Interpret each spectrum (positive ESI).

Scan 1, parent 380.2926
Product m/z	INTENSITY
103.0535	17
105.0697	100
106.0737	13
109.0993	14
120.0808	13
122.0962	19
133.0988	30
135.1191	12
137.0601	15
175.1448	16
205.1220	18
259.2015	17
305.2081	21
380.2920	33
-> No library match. No confident formula. Small ions: 137.0601 C8H9O2+, 122.0962 C8H12N+, 120.0808 C8H10N+, 105.0697 C8H9+, 103.0535 C8H7+. It comes off at 7.6 min.

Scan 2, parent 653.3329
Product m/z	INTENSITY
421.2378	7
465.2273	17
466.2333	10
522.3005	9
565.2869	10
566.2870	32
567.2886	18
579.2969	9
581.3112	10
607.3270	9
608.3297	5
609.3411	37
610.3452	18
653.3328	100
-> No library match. No confident formula. Losses from the precursor: CO2 to 609.3411, CH2O2 to 607.3270. It comes off at 7.7 min.

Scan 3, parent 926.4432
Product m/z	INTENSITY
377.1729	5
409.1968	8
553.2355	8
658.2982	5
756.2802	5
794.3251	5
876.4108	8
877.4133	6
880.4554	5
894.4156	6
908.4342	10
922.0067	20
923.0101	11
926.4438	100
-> Tentative composition C44H72N5O10S3+. Estimated probability 0.82. It comes off at 7.8 min.
Fragment ions: 926.4438 C44H72N5O10S3+ (precursor) | 908.4342 C44H70N5O9S3+ loss of H2O | 894.4156 C43H68N5O9S3+ loss of CH4O | 880.4554 C43H70N5O10S2+ loss of CH2S | 877.4133 C43H67N5O8S3+• | 794.3251 C37H56N5O8S3+

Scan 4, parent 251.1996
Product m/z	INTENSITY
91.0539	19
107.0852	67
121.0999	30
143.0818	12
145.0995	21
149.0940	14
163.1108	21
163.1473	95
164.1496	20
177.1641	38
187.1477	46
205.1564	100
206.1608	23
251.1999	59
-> Tentative composition C16H27O2+. Estimated probability 0.83. It comes off at 7.9 min.
Fragment ions: 251.1999 C16H27O2+ (precursor) | 187.1477 C14H19+ loss of C2H8O2 | 177.1641 C13H21+ loss of C3H6O2 | 163.1473 C12H19+ loss of C4H8O2 | 163.1108 C11H15O+ loss of C5H12O | 121.0999 C9H13+ | 107.0852 C8H11+ | 91.0539 C7H7+

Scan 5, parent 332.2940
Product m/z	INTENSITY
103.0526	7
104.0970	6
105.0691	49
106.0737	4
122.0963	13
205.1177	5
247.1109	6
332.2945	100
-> Likely phenylethylamide 331, CCCCCCCCCCCCCC(=O)NCCc1ccccc1 or a close isomer (C22H37NO, [M+H]+). This scan alone may not settle the call. Estimated probability 0.74. It comes off at 8.1 min.
Fragment ions: 332.2945 C22H38NO+ (precursor) | 122.0963 C8H12N+ | 105.0691 C8H9+
Chance of each structure for C22H37NO [M+H]+: 0.47 phenylethylamide 331, CCCCCCCCCCCCCC(=O)NCCc1ccccc1 | 0.53 something else

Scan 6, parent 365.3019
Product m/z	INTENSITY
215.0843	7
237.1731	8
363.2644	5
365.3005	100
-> Tentative composition C21H42NaO3+. This ion alone may not settle the call. It comes off at 8.2 min.

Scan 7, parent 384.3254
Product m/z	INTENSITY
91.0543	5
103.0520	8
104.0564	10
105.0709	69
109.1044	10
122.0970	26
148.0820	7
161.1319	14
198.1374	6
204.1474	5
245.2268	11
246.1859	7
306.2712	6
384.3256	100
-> The ion is C26H42NO+. It comes off at 8.6 min.

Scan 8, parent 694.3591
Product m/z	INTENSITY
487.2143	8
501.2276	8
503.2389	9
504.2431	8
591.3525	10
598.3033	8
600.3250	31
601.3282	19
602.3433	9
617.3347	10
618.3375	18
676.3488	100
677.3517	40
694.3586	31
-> Ion C40H48N5O6+, likely [M+H]+ of C40H47N5O6; structure open. Estimated probability 0.80. It comes off at 8.6 min.
Fragment ions: 694.3586 C40H48N5O6+ (precursor) | 676.3488 C40H46N5O5+ loss of H2O | 503.2389 C31H35O6+

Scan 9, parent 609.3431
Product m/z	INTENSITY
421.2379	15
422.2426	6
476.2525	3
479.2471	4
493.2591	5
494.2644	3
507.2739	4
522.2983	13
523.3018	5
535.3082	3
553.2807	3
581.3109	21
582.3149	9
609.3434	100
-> Tentative composition C37H45N4O4+. Estimated probability 0.65. It comes off at 8.8 min.
Fragment ions: 609.3434 C37H45N4O4+ (precursor) | 581.3109 C35H41N4O4+ loss of C2H4 | 553.2807 C33H37N4O4+ loss of C4H8 | 535.3082 C36H41NO3+• | 522.2983 C35H40NO3+ loss of C2H5N3O | 507.2739 C32H35N4O2+ | 493.2591 C31H33N4O2+ | 479.2471 C35H31N2+ | 476.2525 C28H34N3O4+
Chance of each structure for C37H44N4O4 [M+H]+: 0.07 CCOC(=O)CCC1=C(C)c2cc3[nH]c(cc4[nH]c(cc5nc(cc1n2)C(CCC(=O)OCC)=C5C)c(C)c4CC)c(C)c3C (in silico) | 0.04 CCOC(=O)CCC1=C(C)C2=NC1=CC1=NC(=CC3=NC(=CC4=NC(=C2)C(CC)=C4C)C=C3C)C(C)(C)C1CCC(=O)OCC (in silico) | 0.04 CCOC(=O)CCC1=C(CCC(=O)OCC)c2cc3[nH]c(cc4cc(C)c(cc5nc(cc1n2)C(CC)=C5C)[nH]4)c(C)c3CC | 0.85 something else

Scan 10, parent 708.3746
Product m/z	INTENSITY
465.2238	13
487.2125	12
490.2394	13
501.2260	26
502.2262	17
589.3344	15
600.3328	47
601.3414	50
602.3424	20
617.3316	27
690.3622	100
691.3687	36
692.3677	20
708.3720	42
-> Tentative composition C41H50N5O6+. Estimated probability 0.81. It comes off at 8.8 min.
Fragment ions: 708.3720 C41H50N5O6+ (precursor) | 691.3687 C41H49N5O5+• | 690.3622 C41H48N5O5+ loss of H2O | 617.3316 C35H45N4O6+ loss of C6H5N | 601.3414 C40H45N2O3+ | 589.3344 C34H45N4O5+

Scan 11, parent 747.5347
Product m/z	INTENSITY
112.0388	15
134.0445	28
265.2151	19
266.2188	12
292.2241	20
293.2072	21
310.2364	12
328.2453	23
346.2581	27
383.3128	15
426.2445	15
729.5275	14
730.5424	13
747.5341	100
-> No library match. No confident formula. Small ions: 112.0388 C5H6NO2+. It comes off at 9.0 min.

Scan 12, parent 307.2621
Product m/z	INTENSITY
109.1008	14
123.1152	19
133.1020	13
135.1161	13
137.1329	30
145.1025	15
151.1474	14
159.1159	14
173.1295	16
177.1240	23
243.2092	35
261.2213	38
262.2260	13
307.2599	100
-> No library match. Ranked ion formulas (unconfirmed): C20H35O2+ (53% of fragment height). If right, neutral C20H34O2, [M+H]+. Assuming C20H35O2+: fragments: 261.2213 C18H29O+, 243.2092 C18H27+, 159.1159 C12H15+, 151.1474 C11H19+, 137.1329 C10H17+, 135.1161 C10H15+, 109.1008 C8H13+. It comes off at 9.0 min.

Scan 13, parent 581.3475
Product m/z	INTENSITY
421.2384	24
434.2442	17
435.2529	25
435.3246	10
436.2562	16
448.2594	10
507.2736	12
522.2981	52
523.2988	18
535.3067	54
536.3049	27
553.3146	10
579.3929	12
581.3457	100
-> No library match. No confident formula. Losses from the precursor: C2H4 to 553.3146, C2H6O to 535.3067. It comes off at 9.0 min.

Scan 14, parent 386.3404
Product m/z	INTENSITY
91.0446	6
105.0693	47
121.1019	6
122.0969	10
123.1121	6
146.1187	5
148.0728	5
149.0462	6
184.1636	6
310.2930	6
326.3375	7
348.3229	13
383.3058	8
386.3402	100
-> Tentatively the lipid FA 18:1 amide of phenethylamine (C26H43NO, [M+H]+). It comes off at 9.1 min.

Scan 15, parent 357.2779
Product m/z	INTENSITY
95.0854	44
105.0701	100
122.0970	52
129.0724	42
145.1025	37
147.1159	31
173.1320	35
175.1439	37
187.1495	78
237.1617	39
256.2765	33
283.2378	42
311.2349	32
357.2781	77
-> The ion is C24H37O2+. Much of the strong signal is not assigned to this ion. It comes off at 9.1 min.

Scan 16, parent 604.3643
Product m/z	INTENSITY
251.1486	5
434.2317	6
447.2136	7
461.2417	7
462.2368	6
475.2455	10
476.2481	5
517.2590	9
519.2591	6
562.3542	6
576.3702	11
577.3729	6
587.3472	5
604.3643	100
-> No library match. No confident formula. Losses from the precursor: CO to 576.3702, C2H2O to 562.3542. It comes off at 9.2 min.

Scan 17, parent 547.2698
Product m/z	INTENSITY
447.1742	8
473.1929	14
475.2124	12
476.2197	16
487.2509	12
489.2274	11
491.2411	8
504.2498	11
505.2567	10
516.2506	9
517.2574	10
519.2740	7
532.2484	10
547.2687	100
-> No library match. No confident formula. Losses from the precursor: CO to 519.2740, CH2O to 517.2574, C2H2O to 505.2567. It comes off at 9.3 min.

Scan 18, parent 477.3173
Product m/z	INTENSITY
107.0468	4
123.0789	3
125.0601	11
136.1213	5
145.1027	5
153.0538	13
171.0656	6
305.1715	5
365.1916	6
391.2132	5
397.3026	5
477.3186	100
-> Ion C26H46NaO6+, likely [M+Na]+ of C26H46O6; structure open. This scan alone may not settle the call. Estimated probability 0.84. It comes off at 9.3 min.
Fragment ions: 477.3186 C26H46NaO6+ (precursor) | 365.1916 C18H30NaO6+ | 305.1715 C16H26NaO4+ | 171.0656 C8H11O4+ | 153.0538 C8H9O3+ | 125.0601 C7H9O2+ | 107.0468 C5H8NaO+

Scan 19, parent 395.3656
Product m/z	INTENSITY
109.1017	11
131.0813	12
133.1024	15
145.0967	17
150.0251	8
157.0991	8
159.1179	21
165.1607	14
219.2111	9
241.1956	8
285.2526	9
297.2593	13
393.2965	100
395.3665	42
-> Tentative composition C29H47+. This scan alone may not settle the call. It comes off at 9.4 min.

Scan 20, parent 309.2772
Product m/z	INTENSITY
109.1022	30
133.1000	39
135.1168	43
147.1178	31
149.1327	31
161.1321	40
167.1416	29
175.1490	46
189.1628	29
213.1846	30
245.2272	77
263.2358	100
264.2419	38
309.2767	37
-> Probably FA 18:2 ethyl ester, C20H36O2, as [M+H]+. It comes off at 9.5 min.

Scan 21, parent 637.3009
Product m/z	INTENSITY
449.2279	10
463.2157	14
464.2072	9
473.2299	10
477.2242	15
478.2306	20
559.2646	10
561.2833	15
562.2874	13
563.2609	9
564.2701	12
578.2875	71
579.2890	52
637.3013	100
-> Tentative composition C37H41N4O6+. It comes off at 9.5 min.

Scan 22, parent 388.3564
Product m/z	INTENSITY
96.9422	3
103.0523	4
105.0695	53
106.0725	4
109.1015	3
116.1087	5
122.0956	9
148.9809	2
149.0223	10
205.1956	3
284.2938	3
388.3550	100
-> Tentative composition C26H46NO+. This scan alone may not settle the call. Estimated probability 0.72. It comes off at 9.7 min.
Fragment ions: 388.3550 C26H46NO+ (precursor) | 284.2938 C18H38NO+ | 122.0956 C8H12N+ | 109.1015 C8H13+ | 105.0695 C8H9+
Chance of each structure for C26H45NO [M+H]+: 0.17 N-(1-phenylethyl)octadecanamide, CCCCCCCCCCCCCCCCCC(=O)NC(C)c1ccccc1 | 0.83 something else

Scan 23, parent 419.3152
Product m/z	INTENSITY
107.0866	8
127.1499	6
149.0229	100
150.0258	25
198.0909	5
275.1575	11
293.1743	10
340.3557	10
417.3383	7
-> Ion C26H43O4+, likely [M+H]+ of C26H42O4; structure open. Likely class: Benzene and substituted derivatives. Estimated probability 0.87. It comes off at 9.8 min.
Fragment ions: 293.1743 C17H25O4+ | 149.0229 C8H5O3+
Chance of each structure for C26H42O4 [M+H]+: 0.34 Diisononyl phthalate, CC(C)CCCCCCOC(=O)c1ccccc1C(=O)OCCCCCCC(C)C | 0.04 dinonan-4-yl benzene-1,2-dicarboxylate, CCCCCC(CCC)OC(=O)c1ccccc1C(=O)OC(CCC)CCCCC | 0.04 dinonan-3-yl benzene-1,2-dicarboxylate, CCCCCCC(CC)OC(=O)c1ccccc1C(=O)OC(CC)CCCCCC | 0.03 Dinonyl phthalate, CCCCCCCCCOC(=O)c1ccccc1C(=O)OCCCCCCCCC | 0.03 Octyl decyl phthalate, CCCCCCCCCCOC(=O)c1ccccc1C(=O)OCCCCCCCC | 0.52 something else

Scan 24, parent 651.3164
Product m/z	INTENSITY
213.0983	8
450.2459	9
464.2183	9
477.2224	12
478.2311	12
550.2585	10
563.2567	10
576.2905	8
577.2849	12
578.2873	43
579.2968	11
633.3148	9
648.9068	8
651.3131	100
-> Tentative composition C38H43N4O6+. Likely class: Tetrapyrroles and derivatives. Estimated probability 0.59. It comes off at 9.8 min.
Fragment ions: 651.3131 C38H43N4O6+ (precursor) | 579.2968 C35H39N4O4+ loss of C3H4O2 | 578.2873 C37H40NO5+ loss of CH3N3O | 576.2905 C32H40N4O6+• | 563.2567 C38H33N3O2+• | 550.2585 C35H36NO5+ | 478.2311 C27H32N3O5+ | 477.2224 C27H31N3O5+• | 450.2459 C22H34N4O6+• | 213.0983 C8H13N4O3+
Chance of each structure for C38H42N4O6 [M+H]+: 0.16 COC(=O)CCC1=C(C)c2cc3[nH]c(cc4[nH]c(cc5nc(cc1n2)C(CCC(=O)OC)=C5C)c(C(C)C=O)c4C)c(C(C)C=O)c3C | 0.08 COC(=O)CCc1c(C)c2cc3nc(cc4nc(cc5[nH]c(cc1[nH]2)c(CCC(=O)OC)c5C)C(CC(C)=O)=C4C)C(CC(C)=O)=C3C | 0.06 COC(=O)CCc1c(C)c2cc3nc(cc4nc(cc5[nH]c(cc1[nH]2)c(CCC(=O)OC)c5C)C(CC1CO1)=C4C)C(CC1CO1)=C3C | 0.05 COC(=O)CCC1=C(C)c2cc3[nH]c(cc4nc(cc5[nH]c(cc1n2)c(CCC(=O)OC)c5C)C(C(C)C=O)=C4C)c(C(C)C=O)c3C | 0.04 COC(=O)CCC1=C(C)c2cc3nc(cc4[nH]c(cc5[nH]c(cc1n2)c(CCC(=O)OC)c5C)c(C(C)C=O)c4C)C(CCC=O)=C3C | 0.61 something else

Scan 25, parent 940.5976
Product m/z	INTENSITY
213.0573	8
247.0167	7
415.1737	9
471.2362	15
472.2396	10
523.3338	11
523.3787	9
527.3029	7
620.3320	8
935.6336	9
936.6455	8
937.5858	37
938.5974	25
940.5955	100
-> Tentative composition C56H84NaO10+. What was isolated is the M+1 isotope of that ion. It comes off at 10.1 min.

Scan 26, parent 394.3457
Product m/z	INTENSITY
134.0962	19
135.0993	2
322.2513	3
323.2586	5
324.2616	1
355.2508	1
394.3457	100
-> Likely DODPA, CC(C)(C)CC(C)(C)c1ccc(Nc2ccc(C(C)(C)CC(C)(C)C)cc2)cc1 (C28H43N, [M+H]+). Likely class: Benzene and substituted derivatives. Estimated probability 0.71. It comes off at 10.3 min.
Fragment ions: 394.3457 C28H44N+ (precursor) | 323.2586 C23H33N+• | 322.2513 C23H32N+ (piece *C(C)(C)c1ccc(Nc2ccc(C(C)(C)CC(C)(C)C)cc2)cc1) | 134.0962 C9H12N+
Chance of each structure for C28H43N [M+H]+: 0.71 DODPA, CC(C)(C)CC(C)(C)c1ccc(Nc2ccc(C(C)(C)CC(C)(C)C)cc2)cc1 | 0.12 CCCCCC(C)(C)c1ccc(Nc2ccc(C(C)(C)CCCCC)cc2)cc1 | 0.04 CCC(C)(C)C(C)(C)c1ccc(Nc2ccc(C(C)(C)C(C)(C)CC)cc2)cc1 | 0.13 something else

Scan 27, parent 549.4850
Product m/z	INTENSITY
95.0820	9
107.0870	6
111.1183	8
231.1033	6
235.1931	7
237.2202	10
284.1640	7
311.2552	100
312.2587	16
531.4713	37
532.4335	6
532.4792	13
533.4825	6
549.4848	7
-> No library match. Ranked ion formulas (unconfirmed): C33H66NaO4+ (48% of fragment height). It comes off at 10.5 min.

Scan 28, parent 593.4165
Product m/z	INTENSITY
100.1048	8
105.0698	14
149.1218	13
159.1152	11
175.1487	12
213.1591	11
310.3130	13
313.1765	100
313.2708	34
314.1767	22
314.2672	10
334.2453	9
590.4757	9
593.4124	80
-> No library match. No confident formula. Small ions: 105.0698 C8H9+. It comes off at 10.5 min.

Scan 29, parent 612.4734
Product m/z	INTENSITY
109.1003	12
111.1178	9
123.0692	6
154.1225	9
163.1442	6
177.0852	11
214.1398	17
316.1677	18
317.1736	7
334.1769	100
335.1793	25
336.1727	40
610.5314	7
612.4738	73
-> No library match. No confident formula. Small ions: 154.1225 C9H16NO+, 109.1003 C8H13+. It comes off at 10.5 min.

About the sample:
Species: Alcyonacea (coral)
MS platform: maXis 4G
Study design: Extracts of coral samples and some cyanobacterial collections were profiled by LC-MS/MS for a GNPS molecular networking survey.
Preparation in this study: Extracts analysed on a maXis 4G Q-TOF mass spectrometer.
Material: coral extract
Method: maXis 4G, LC-MS/MS
Project: SIO coral
